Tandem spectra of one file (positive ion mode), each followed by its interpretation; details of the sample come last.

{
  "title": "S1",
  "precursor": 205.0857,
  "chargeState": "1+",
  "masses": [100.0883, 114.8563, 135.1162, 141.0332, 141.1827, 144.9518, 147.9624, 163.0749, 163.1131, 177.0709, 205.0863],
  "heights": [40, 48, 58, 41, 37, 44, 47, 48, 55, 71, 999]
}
Ion formula probably C12H13O3+. A better scan would help confirm this. Elutes at 287 s.

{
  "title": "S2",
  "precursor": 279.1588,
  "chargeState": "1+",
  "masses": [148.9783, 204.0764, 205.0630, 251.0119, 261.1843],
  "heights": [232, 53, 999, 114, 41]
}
The ion is C16H23O4+. A better scan would help confirm this. Much of the strong signal is not assigned to this ion. Elutes at 273 s.

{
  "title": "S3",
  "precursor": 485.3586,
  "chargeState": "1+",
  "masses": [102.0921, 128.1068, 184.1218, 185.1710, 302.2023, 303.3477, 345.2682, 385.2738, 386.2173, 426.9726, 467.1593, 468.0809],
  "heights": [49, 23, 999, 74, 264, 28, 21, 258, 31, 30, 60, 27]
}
Ion formula probably C26H49N2O6+. A better scan would help confirm this. Elutes at 210 s.

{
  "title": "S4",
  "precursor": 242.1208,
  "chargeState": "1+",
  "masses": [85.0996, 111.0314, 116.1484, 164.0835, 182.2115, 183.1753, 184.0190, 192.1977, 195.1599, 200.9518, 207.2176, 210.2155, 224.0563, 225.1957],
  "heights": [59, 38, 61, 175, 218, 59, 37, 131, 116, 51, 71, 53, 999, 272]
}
Ion formula probably C12H20NO2S+. A better scan would help confirm this. Much of the strong signal is not assigned to this ion. Elutes at 194 s.

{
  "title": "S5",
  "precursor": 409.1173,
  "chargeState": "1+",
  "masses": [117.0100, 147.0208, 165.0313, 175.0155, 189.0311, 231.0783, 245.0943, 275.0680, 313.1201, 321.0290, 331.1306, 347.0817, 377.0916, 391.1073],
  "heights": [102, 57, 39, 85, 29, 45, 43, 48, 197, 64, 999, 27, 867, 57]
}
Likely metal adduct ion. Elutes at 256 s.

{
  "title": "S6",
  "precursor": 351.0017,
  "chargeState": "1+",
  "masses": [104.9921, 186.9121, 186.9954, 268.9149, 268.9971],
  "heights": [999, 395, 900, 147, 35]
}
Probably not a sample metabolite as such: salt cluster ion, C8H12O8Na5+. Elutes at 164 s.

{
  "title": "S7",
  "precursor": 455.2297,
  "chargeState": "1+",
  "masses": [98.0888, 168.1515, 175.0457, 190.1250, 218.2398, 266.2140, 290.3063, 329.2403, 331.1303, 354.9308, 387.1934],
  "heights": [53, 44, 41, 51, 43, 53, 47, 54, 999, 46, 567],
  "label": ["", "", "", "", "", "", "", "", "C18H15N6O+ (C7H12N2 lost)", "", "C22H23N6O+ (C3H4N2 lost)"]
}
C25H27N8O+; most likely C25H26N8O as [M+H]+. No structure assigned. A better scan would help confirm this. Elutes at 278 s.

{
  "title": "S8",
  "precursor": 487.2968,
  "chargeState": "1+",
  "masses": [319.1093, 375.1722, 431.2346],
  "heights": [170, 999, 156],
  "label": ["C17H20O4P+ (C12H24 lost)", "C21H28O4P+ (C8H16 lost)", "C25H36O4P+ (C4H8 lost)"]
}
[M+H]+ of C29H43O4P; best candidate, uncertain: CC(C)(C)c1cc2c(c(C(C)(C)C)c1)OP(=O)(O)Oc1c(cc(C(C)(C)C)cc1C(C)(C)C)C2. Elutes at 300 s.
Structure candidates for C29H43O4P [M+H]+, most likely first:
- CC(C)(C)c1cc2c(c(C(C)(C)C)c1)OP(=O)(O)Oc1c(cc(C(C)(C)C)cc1C(C)(C)C)C2 54%
- CC(C)(C)c1ccc2c(C(C)(C)C)c1Cc1c(C(C)(C)C)ccc(c1C(C)(C)C)OP(=O)(O)O2 4%
- COP1(=O)Oc2c(cc(C(C)(C)C)cc2C(C)(C)C)-c2cc(C(C)(C)C)cc(C(C)(C)C)c2O1 4%
- CC(C)(C)c1cc2c(c(C(C)(C)C)c1)Cc1c(cc(C(C)(C)C)cc1C(C)(C)C)OP(=O)(O)O2 4%
- something else 34%

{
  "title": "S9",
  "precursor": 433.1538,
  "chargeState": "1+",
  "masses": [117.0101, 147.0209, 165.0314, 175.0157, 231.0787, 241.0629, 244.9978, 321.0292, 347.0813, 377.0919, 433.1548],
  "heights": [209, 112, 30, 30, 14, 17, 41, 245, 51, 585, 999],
  "label": ["", "C5H8O3P+", "C5H10O4P+", "C6H8O4P+", "", "", "C5H11O7P2+ (C14H20 lost)", "C11H15O7P2+ (C8H16 lost)", "C14H21O6P2+ (C5H10O lost)", "C15H23O7P2+ (C4H8 lost)", "C19H31O7P2+ precursor"]
}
Ion formula probably C19H31O7P2+. Elutes at 260 s.
Structure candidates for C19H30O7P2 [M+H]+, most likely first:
- CC(C)(C)c1ccc(OP2(=O)OCC3(COP(=O)(O)C3)CO2)c(C(C)(C)C)c1 (in silico) 16%
- something else 84%

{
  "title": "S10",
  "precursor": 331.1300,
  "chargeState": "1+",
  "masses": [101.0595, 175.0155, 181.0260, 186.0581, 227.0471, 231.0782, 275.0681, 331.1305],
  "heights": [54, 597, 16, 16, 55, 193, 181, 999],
  "label": ["C5H9O2+", "C6H8O4P+ (C9H16O2 lost)", "", "", "C10H12O4P+ (C5H12O2 lost)", "C10H16O4P+ (C5H8O2 lost)", "C11H16O6P+ (C4H8 lost)", "C15H24O6P+ precursor"]
}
Ion formula probably C15H24O6P+. Elutes at 267 s.
Structure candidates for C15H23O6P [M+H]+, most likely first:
- CCCCOP(=O)(OCC1(CO)COC1)Oc1ccccc1 (in silico) 15%
- something else 85%

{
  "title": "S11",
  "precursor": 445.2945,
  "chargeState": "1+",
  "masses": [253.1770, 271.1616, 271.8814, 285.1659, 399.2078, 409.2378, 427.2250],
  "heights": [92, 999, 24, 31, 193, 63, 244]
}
The ion is C27H41O5+. A better scan would help confirm this. Much of the strong signal is not assigned to this ion. Elutes at 215 s.

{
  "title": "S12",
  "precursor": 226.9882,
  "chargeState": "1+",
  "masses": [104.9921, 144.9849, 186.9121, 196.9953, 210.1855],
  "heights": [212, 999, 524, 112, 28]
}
Probably not a sample metabolite as such: salt cluster ion, C4H7O5Na4+. A better scan would help confirm this. Elutes at 163 s.

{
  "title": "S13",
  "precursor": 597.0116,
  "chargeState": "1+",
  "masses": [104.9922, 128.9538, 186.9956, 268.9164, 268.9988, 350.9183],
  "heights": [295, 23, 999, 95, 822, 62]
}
Probably not a sample metabolite as such: salt cluster ion, C14H21O14Na8+. Elutes at 162 s.

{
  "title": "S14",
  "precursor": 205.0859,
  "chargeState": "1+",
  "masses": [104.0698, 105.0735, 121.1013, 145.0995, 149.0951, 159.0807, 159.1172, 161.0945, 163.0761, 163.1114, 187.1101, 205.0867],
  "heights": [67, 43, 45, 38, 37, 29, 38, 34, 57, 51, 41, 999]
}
Ion formula probably C12H13O3+. A better scan would help confirm this. Elutes at 215 s.

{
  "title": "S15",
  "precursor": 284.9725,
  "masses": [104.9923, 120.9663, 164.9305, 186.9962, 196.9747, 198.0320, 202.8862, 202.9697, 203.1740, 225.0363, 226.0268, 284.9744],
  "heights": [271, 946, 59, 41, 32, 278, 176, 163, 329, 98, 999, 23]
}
Probably not a sample metabolite as such: salt cluster ion, C6H9O6Na3K+. A better scan would help confirm this. Elutes at 165 s.

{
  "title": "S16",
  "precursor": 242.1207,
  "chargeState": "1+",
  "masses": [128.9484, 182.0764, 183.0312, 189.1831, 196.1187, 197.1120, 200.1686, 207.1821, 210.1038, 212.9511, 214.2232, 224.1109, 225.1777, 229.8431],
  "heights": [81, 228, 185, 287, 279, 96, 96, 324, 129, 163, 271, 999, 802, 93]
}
C12H20NO2S+; most likely C12H19NO2S as [M+H]+. No structure assigned. Much of the strong signal is not assigned to this ion. Elutes at 218 s.

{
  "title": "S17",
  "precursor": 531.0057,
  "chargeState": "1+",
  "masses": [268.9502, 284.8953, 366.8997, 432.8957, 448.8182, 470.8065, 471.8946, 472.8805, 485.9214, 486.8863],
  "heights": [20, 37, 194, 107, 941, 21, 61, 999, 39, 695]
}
Likely inorganic or metal-containing ion. Elutes at 162 s.

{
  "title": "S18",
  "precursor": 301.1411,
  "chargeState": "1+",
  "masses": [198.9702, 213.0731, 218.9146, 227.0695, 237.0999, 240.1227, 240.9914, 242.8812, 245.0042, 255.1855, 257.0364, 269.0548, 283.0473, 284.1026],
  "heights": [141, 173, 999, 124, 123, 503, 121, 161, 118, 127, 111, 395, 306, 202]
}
Ion formula probably C16H22NaO4+. A better scan would help confirm this. Elutes at 166 s.

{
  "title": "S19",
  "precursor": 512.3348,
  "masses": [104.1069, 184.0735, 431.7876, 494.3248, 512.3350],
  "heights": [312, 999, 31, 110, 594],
  "label": ["C5H14NO+", "C5H15NO4P+", "", "C24H49NO7P+ (H2O lost)", "C24H51NO8P+ precursor"]
}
Tentatively the lipid LPC 16:0;O (C24H50NO8P, [M+H]+). Elutes at 211 s.

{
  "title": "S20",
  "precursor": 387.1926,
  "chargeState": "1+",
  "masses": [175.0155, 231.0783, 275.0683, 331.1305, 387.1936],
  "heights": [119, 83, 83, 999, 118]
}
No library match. Ranked ion formulas (unconfirmed): C19H32O6P+ 0.60; C24H28NaO3+ 0.10. Assuming C19H32O6P+: peaks explained: 331.1305 C15H24O6P+, 275.0683 C11H16O6P+, 231.0783 C10H16O4P+, 175.0155 C6H8O4P+. Mass differences fit C4H8 to 331.1305. Elutes at 270 s.

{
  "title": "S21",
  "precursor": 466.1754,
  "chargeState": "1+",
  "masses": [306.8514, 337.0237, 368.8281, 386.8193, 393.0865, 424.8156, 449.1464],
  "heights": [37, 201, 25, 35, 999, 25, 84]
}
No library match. Ranked ion formulas (unconfirmed): C28H24N3O4+ 0.83. Top candidate: [M+H]+ of C28H23N3O4. Elutes at 183 s.

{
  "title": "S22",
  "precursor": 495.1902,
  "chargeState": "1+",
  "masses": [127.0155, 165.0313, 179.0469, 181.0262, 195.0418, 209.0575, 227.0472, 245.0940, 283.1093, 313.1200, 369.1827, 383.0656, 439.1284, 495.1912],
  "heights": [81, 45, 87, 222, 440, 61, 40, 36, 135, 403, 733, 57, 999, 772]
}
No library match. Ranked ion formulas (unconfirmed): C21H37O9P2+ 0.84. Top candidate: [M+H]+ of C21H36O9P2. Assuming C21H37O9P2+: fragment formulas: 439.1284 C17H29O9P2+, 383.0656 C13H21O9P2+, 369.1827 C19H30O5P+, 313.1200 C15H22O5P+, 283.1093 C14H20O4P+, 209.0575 C7H14O5P+, 195.0418 C6H12O5P+, 181.0262 C5H10O5P+, 179.0469 C6H12O4P+, 165.0313 C5H10O4P+, 127.0155 C2H8O4P+. Mass differences fit C4H8 to 439.1284. Elutes at 272 s.

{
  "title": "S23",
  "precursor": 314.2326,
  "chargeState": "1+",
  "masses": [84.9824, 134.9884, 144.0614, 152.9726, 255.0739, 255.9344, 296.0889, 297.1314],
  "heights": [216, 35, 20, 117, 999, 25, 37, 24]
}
Ion formula probably C17H32NO4+. A better scan would help confirm this. Much of the strong signal is not assigned to this ion. Elutes at 188 s.

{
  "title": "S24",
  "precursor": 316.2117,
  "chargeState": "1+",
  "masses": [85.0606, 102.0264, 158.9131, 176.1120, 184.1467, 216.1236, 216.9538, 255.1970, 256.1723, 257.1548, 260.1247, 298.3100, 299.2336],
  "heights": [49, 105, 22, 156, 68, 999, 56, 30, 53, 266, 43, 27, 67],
  "label": ["", "", "", "", "", "C10H18NO4+ (C6H12O lost)", "", "", "", "", "", "", ""]
}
Ion formula probably C16H30NO5+. A better scan would help confirm this. Elutes at 190 s.

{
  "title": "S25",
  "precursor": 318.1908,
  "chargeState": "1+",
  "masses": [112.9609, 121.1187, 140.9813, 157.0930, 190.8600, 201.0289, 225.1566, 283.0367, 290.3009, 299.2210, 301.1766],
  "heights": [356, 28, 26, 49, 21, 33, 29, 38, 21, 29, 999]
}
Ion formula probably C15H28NO6+. A better scan would help confirm this. Much of the strong signal is not assigned to this ion. Elutes at 228 s.

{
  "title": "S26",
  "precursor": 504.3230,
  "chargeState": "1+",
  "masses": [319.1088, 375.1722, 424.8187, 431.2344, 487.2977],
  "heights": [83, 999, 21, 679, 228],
  "label": ["C17H20O4P+ (C12H27N lost)", "C21H28O4P+ (C8H19N lost)", "", "C25H36O4P+ (C4H11N lost)", "C29H44O4P+ (NH3 lost)"]
}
Ion formula probably C29H47NO4P+. Elutes at 295 s.
Structure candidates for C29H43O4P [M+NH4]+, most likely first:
- CC(C)(C)c1cc2c(c(C(C)(C)C)c1)OP(=O)(O)Oc1c(cc(C(C)(C)C)cc1C(C)(C)C)C2 47%
- something else 53%

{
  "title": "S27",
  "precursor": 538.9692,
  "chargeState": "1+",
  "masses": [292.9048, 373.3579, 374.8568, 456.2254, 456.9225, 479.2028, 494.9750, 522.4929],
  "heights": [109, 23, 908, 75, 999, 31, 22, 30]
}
Likely inorganic or metal-containing ion. A better scan would help confirm this. Elutes at 168 s.

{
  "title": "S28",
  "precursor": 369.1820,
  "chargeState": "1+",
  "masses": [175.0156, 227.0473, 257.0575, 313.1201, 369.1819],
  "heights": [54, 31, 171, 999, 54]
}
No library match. Ranked ion formulas (unconfirmed): C19H30O5P+ 0.75; C24H26NaO2+ 0.15. Top candidate: [M+H]+ of C19H29O5P. Assuming C19H30O5P+: main product ions: 313.1201 C15H22O5P+, 257.0575 C11H14O5P+, 175.0156 C6H8O4P+. Mass differences fit C4H8 to 313.1201. Elutes at 290 s.

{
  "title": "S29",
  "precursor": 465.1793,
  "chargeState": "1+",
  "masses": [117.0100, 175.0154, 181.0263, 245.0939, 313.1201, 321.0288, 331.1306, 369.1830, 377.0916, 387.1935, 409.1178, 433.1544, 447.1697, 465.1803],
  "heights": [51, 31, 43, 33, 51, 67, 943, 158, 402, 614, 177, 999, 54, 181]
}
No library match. Ranked ion formulas (unconfirmed): C20H35O8P2+ 0.82. Top candidate: [M+H]+ of C20H34O8P2. Assuming C20H35O8P2+: main product ions: 447.1697 C20H33O7P2+, 433.1544 C19H31O7P2+, 409.1178 C16H27O8P2+, 377.0916 C15H23O7P2+, 369.1830 C19H30O5P+, 321.0288 C11H15O7P2+, 313.1201 C15H22O5P+, 181.0263 C5H10O5P+. Mass differences fit CH4O to 433.1544, C4H8 to 409.1178. Elutes at 269 s.

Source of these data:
Organism or sample type: Homo sapiens
Mass spectrometer: LTQ Velos ETD
Clinical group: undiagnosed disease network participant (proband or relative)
Material: blood plasma
Method: LC-MS/MS lipidomics positive mode
Title: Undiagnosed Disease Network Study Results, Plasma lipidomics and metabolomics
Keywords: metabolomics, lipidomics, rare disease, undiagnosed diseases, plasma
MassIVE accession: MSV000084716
